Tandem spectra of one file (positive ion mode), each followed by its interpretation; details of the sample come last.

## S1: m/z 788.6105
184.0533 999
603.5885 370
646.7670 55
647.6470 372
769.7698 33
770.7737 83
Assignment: Tentative composition C44H87NO8P+. This scan alone may not settle the call. tR 63.9 min.

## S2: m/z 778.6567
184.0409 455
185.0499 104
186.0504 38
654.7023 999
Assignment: Tentative composition C44H91NO7P+. What was isolated is the M+2 isotope of that ion. tR 64.0 min.

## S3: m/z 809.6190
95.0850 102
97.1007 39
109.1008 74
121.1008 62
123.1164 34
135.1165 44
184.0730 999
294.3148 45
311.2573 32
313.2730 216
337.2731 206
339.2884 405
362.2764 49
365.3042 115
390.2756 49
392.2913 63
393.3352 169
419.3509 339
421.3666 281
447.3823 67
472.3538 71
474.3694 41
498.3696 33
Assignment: By mass alone: 121.1008 C9H13+, 109.1008 C8H13+, 95.0850 C7H11+. tR 64.3 min.

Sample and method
Organism or sample type: Homo sapiens
Mass spectrometer: LTQ Orbitrap Velos
Extract: MPLEx chloroform phase (lipids)
Method: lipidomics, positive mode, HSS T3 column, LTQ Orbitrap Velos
Time: 12 h
Treatment: icMERS-CoV infection
Material: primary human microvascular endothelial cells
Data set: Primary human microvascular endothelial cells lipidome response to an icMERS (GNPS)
